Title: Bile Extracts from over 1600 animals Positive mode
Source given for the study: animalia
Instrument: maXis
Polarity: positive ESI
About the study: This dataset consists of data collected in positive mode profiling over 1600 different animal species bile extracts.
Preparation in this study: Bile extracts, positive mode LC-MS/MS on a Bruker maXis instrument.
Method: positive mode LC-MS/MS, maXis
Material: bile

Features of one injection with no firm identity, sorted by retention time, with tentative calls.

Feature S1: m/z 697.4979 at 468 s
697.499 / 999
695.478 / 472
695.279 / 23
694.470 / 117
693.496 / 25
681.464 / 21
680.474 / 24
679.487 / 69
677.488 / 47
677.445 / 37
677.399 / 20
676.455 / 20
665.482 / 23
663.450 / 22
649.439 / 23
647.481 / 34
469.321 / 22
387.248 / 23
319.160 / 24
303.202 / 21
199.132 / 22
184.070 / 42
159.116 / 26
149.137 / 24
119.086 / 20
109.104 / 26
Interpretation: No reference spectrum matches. Tentative formulas, best first: C38H69N2O9+ 0.22. Mass differences fit H2O to 679.487.

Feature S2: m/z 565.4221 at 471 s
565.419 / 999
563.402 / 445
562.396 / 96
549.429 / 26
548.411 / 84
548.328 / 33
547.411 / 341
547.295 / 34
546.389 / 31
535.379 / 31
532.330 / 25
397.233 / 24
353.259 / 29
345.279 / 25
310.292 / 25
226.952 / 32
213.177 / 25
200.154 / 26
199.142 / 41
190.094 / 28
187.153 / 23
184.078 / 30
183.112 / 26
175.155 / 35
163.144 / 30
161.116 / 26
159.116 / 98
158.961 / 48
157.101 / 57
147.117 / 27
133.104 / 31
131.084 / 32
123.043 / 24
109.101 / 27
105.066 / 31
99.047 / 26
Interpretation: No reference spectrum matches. No formula scored well. Mass differences fit H2O to 547.411. Low-mass fragments fit 147.117 C11H15+, 109.101 C8H13+.

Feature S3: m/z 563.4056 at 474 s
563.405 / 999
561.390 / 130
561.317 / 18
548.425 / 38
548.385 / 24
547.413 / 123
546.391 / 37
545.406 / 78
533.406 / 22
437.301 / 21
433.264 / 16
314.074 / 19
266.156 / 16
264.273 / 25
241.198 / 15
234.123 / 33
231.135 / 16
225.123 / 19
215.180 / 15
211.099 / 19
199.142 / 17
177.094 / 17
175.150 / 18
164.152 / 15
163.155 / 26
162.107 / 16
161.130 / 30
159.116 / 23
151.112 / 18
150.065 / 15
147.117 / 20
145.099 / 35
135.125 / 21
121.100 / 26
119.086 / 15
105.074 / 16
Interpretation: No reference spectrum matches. No formula scored well. Low-mass fragments fit 163.155 C6H19N4O+, 147.117 C11H15+, 119.086 C9H11+.

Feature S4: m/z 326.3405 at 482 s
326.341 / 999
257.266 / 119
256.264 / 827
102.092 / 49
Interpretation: C21H44NO+; most likely C21H43NO as [M+H]+. No structure assigned. (p = 1.00).
Annotated peaks: m/z 326.341 C21H44NO+ (precursor); m/z 256.264 C16H34NO+; m/z 102.092 C5H12NO+
Structure candidates for C21H43NO [M+H]+, most likely first: 0.16 amylamine-C16:0, CCCCCCCCCCCCCCCC(=O)NCCCCC; 0.10 N-(3-methylbutyl)hexadecanamide, CCCCCCCCCCCCCCCC(=O)NCCC(C)C; 0.06 CCCCCCCCCCCCCCCC(=O)NCC(C)CC (in silico); 0.68 not listed

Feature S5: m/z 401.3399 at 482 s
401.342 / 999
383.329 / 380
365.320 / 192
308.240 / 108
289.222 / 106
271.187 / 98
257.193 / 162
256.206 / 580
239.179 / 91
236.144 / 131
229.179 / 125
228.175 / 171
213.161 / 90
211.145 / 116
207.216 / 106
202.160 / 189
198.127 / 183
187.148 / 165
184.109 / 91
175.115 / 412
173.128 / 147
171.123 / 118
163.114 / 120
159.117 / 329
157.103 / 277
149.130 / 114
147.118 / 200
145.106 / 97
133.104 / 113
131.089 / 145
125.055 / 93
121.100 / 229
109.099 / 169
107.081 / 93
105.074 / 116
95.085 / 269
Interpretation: The ion is C27H45O2+. Some main peaks are unassigned, so the spectrum may be mixed.

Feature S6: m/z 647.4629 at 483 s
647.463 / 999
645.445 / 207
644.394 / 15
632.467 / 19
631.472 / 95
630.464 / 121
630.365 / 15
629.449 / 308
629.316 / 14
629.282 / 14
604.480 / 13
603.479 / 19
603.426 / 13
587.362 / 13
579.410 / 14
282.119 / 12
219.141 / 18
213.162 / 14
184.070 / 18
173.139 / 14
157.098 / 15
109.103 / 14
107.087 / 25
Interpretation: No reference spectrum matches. Tentative formulas, best first: C34H67N2O7S+ 0.35. Mass differences fit H2O to 629.449.

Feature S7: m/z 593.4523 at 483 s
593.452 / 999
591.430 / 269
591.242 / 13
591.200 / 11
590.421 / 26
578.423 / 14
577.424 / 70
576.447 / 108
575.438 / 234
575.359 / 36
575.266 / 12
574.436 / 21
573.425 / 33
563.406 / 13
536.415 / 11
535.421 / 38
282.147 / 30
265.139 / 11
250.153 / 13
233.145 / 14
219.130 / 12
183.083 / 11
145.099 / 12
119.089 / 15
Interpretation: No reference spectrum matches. Tentative formulas, best first: C34H61N2O6+ 0.82. If right, neutral C34H60N2O6, [M+H]+. If C34H61N2O6+: fragments: 577.424 C33H57N2O6+, 575.438 C34H59N2O5+, 563.406 C32H55N2O6+, 282.147 C18H20NO2+, 265.139 C10H21N2O6+. Mass differences fit H2O to 575.438.

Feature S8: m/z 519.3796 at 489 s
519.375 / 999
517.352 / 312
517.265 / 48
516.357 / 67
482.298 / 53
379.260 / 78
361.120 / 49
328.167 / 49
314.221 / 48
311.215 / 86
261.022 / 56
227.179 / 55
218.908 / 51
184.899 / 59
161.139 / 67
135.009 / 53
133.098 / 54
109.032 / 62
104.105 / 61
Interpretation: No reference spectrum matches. No formula scored well. Low-mass fragments fit 161.139 C6H17N4O+, 104.105 C5H14NO+. Often a marker: 104.105 (choline); isomers are possible.

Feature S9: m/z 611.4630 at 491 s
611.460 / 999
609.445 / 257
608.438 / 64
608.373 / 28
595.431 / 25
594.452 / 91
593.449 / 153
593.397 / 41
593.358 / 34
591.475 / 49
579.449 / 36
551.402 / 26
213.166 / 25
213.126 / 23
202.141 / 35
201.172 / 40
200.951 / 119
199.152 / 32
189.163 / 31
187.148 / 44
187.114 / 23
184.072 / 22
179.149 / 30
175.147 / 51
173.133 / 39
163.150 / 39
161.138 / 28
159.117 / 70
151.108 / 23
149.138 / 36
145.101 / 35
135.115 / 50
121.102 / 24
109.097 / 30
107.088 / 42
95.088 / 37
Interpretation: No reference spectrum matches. No formula scored well. Low-mass fragments fit 161.138 C6H17N4O+, 159.117 C12H15+, 149.138 C5H17N4O+, 145.101 C11H13+, 121.102 C9H13+.

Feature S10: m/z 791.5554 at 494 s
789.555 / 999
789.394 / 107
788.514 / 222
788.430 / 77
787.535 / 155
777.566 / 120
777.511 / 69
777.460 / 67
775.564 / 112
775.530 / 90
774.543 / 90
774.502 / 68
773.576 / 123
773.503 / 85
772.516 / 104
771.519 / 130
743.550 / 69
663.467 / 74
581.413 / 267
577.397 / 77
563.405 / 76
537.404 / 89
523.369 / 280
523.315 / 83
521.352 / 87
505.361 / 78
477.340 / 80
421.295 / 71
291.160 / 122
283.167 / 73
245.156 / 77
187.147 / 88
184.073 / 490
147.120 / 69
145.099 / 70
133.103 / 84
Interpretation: Best ion formula, uncertain: C41H80N2O10P+. Another ion of the same compound would help confirm this.

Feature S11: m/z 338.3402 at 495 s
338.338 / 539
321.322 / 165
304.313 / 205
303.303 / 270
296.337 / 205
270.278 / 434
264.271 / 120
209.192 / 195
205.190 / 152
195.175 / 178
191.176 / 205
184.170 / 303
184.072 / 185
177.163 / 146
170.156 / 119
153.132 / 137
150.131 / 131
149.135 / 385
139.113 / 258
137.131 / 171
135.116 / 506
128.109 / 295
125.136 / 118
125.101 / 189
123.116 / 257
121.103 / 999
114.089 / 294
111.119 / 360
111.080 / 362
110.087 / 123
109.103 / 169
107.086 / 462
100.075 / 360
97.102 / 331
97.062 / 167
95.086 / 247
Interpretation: The ion is C22H44NO+.

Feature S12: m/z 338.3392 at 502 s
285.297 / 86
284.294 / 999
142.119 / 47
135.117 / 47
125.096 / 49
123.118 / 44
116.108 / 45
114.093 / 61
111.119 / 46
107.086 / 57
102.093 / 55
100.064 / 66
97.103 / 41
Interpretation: C22H44NO+; most likely C22H43NO as [M+H]+. No structure assigned. (p = 0.76).
Annotated peaks: m/z 284.294 C18H38NO+; m/z 135.117 C10H15+; m/z 125.096 C8H13O+; m/z 116.108 C6H14NO+; m/z 107.086 C8H11+; m/z 97.103 C7H13+

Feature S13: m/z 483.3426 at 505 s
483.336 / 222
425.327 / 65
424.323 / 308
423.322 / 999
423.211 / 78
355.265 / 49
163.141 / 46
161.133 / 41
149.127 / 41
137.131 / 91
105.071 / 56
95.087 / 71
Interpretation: Best ion formula, uncertain: C26H47N2O6+. Another ion of the same compound would help confirm this. (p = 0.75).
Annotated peaks: m/z 423.322 C24H43N2O4+; m/z 355.265 C24H35O2+; m/z 161.133 C12H17+; m/z 149.127 C6H17N2O2+; m/z 137.131 C10H17+; m/z 105.071 C8H9+; m/z 95.087 C7H11+

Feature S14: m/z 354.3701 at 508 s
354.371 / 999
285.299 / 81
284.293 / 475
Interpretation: C23H48NO+; most likely C23H47NO as [M+H]+. No structure assigned. (p = 1.00).
Annotated peaks: m/z 354.371 C23H48NO+ (precursor); m/z 284.293 C18H38NO+
Structure candidates for C23H47NO [M+H]+, most likely first: 0.30 amylamine-C18:0, CCCCCCCCCCCCCCCCCC(=O)NCCCCC; 0.14 N-(3-methylbutyl)octadecanamide, CCCCCCCCCCCCCCCCCC(=O)NCCC(C)C; 0.05 CCCCCNC(=O)CCCCCCCCCCCCCCC(C)C (in silico); 0.04 CCCCCCCCCCCCCCCCCC(=O)NCC(C)CC (in silico); 0.47 not listed

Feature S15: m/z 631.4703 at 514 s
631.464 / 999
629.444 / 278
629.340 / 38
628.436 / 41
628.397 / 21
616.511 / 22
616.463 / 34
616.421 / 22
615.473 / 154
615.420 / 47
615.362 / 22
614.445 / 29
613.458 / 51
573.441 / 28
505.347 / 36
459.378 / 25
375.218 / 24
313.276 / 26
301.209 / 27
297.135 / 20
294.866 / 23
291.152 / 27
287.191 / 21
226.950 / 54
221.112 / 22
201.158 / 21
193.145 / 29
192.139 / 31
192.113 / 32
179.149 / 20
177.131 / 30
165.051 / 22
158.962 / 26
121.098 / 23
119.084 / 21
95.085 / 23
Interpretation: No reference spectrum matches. No formula scored well. Mass differences fit NH3 to 614.445, H2O to 613.458.

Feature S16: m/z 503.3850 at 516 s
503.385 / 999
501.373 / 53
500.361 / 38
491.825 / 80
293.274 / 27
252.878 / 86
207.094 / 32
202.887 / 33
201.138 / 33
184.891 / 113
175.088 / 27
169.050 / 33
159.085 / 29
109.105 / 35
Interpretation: The ion is C30H56KO3+. Another ion of the same compound would help confirm this.
